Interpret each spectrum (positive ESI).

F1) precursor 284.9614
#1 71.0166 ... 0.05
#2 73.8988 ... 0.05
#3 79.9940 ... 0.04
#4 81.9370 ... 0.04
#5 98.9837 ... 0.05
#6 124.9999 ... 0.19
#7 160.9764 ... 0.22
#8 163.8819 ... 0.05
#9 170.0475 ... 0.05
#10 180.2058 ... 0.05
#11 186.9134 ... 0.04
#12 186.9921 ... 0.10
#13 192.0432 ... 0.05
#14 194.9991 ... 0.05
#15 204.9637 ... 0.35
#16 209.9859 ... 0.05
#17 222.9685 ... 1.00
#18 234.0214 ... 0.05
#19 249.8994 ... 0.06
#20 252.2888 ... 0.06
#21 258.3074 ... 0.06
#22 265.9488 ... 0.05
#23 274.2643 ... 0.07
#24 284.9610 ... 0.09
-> Likely Tris(2-chloroethyl) phosphate, O=P(OCCCl)(OCCCl)OCCCl (C6H12Cl3O4P, [M+H]+). This scan alone may not settle the call. (p = 0.89). RT 10.2 min.
Candidates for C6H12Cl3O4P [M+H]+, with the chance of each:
  0.89 Tris(2-chloroethyl) phosphate, O=P(OCCCl)(OCCCl)OCCCl
  0.11 something else

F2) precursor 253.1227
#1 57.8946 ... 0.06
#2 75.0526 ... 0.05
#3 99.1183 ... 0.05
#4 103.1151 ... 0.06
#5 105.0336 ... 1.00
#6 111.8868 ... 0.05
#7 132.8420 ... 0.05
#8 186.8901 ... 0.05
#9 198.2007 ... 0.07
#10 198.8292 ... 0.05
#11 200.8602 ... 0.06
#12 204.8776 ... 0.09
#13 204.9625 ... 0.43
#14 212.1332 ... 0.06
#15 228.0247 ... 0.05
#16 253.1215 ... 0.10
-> Best ion formula, uncertain: C17H17O2+. This scan alone may not settle the call. (p = 0.70). RT 10.4 min.
Peak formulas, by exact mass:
  105.0336 C7H5O+
  253.1215 precursor

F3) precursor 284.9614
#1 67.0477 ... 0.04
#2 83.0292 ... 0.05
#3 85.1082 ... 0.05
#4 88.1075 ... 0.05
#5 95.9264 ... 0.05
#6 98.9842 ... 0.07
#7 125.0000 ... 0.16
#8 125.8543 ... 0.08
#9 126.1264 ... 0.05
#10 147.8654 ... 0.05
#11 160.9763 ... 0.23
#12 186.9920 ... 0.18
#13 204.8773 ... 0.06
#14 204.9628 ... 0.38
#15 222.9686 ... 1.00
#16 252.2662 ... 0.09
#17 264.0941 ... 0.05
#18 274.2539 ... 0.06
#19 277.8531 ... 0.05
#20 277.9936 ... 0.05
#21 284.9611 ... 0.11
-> Likely Tris(2-chloroethyl) phosphate, O=P(OCCCl)(OCCCl)OCCCl (C6H12Cl3O4P, [M+H]+). Likely class: Organic phosphoric acids and derivatives. This scan alone may not settle the call. (p = 0.89). RT 10.3 min.
Candidates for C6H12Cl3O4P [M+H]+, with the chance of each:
  0.89 Tris(2-chloroethyl) phosphate, O=P(OCCCl)(OCCCl)OCCCl
  0.11 something else

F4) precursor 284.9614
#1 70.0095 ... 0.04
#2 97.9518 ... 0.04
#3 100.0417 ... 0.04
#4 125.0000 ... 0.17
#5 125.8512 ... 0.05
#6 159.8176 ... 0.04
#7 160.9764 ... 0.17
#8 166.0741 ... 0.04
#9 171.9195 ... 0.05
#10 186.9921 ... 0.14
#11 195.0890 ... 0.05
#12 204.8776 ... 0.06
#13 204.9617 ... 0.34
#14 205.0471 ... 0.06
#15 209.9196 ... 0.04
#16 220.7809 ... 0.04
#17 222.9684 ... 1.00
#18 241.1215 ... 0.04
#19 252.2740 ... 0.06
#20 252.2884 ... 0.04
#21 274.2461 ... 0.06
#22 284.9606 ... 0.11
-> Likely Tris(2-chloroethyl) phosphate, O=P(OCCCl)(OCCCl)OCCCl (C6H12Cl3O4P, [M+H]+). Likely class: Organic phosphoric acids and derivatives. This scan alone may not settle the call. (p = 0.89). RT 10.0 min.
Candidates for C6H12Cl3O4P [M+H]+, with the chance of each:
  0.89 Tris(2-chloroethyl) phosphate, O=P(OCCCl)(OCCCl)OCCCl
  0.11 something else

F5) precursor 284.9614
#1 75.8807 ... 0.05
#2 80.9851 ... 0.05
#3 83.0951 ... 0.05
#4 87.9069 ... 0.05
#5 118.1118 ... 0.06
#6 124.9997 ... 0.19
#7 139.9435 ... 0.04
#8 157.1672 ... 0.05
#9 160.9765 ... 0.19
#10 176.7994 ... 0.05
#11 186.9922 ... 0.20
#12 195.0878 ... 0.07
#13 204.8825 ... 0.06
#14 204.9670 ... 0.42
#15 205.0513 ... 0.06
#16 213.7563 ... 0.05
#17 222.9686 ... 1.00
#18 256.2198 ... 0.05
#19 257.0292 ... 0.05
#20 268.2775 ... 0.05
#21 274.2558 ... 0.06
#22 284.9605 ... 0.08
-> Likely Tris(2-chloroethyl) phosphate, O=P(OCCCl)(OCCCl)OCCCl (C6H12Cl3O4P, [M+H]+). Likely class: Organic phosphoric acids and derivatives. This scan alone may not settle the call. (p = 0.89). RT 9.8 min.
Candidates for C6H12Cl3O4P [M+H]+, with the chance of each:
  0.89 Tris(2-chloroethyl) phosphate, O=P(OCCCl)(OCCCl)OCCCl
  0.11 something else

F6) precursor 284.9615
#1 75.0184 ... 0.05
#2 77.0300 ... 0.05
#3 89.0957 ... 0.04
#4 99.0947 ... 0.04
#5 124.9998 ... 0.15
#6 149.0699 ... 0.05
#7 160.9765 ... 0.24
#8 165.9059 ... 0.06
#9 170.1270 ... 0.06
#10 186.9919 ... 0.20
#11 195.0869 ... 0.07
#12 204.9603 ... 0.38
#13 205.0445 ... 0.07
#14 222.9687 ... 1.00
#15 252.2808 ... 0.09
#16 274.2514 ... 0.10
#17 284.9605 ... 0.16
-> Likely Tris(2-chloroethyl) phosphate, O=P(OCCCl)(OCCCl)OCCCl (C6H12Cl3O4P, [M+H]+). Likely class: Organic phosphoric acids and derivatives. This scan alone may not settle the call. (p = 0.89). RT 10.1 min.
Peak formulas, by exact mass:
  89.0957 C5H13O+
  284.9605 precursor
Candidates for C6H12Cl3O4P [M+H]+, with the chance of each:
  0.89 Tris(2-chloroethyl) phosphate, O=P(OCCCl)(OCCCl)OCCCl
  0.11 something else

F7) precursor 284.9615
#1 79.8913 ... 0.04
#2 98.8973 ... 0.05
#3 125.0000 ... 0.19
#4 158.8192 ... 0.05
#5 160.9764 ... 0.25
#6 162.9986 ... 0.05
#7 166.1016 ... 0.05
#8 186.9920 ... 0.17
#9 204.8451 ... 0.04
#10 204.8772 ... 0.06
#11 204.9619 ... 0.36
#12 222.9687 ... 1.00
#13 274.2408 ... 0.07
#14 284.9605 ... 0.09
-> [M+H]+ of C6H12Cl3O4P; best candidate, uncertain: Tris(2-chloroethyl) phosphate, O=P(OCCCl)(OCCCl)OCCCl. (p = 0.66). RT 10.2 min.
Candidates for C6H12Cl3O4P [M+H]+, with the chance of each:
  0.66 Tris(2-chloroethyl) phosphate, O=P(OCCCl)(OCCCl)OCCCl
  0.34 something else

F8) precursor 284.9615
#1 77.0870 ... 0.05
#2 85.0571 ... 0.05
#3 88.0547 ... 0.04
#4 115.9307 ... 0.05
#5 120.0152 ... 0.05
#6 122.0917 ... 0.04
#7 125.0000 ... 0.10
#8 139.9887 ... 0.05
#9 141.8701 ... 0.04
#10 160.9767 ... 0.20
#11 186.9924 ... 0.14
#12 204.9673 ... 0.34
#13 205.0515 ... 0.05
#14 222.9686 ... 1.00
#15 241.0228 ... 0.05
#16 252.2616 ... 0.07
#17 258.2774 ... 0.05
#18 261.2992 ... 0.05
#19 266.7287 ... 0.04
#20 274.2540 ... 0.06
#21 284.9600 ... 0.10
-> Likely Tris(2-chloroethyl) phosphate, O=P(OCCCl)(OCCCl)OCCCl (C6H12Cl3O4P, [M+H]+). Likely class: Organic phosphoric acids and derivatives. This scan alone may not settle the call. (p = 0.89). RT 9.9 min.
Candidates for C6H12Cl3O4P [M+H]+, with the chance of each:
  0.89 Tris(2-chloroethyl) phosphate, O=P(OCCCl)(OCCCl)OCCCl
  0.11 something else

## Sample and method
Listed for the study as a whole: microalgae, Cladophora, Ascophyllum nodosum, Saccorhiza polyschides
Instrument: LTQ Orbitrap
Study design: Comparative untargeted metabolomics of ethyl acetate extracts from seven seaweeds and many microalgal strains from a culture collection, to explore chemical diversity across algal groups. A second analysis compares strains within genera, including four Dunaliella tertiolecta strains from different environments.
Strain: CCAP 941-1A
Extract: ethyl acetate
Material: microalgal culture extract
Project: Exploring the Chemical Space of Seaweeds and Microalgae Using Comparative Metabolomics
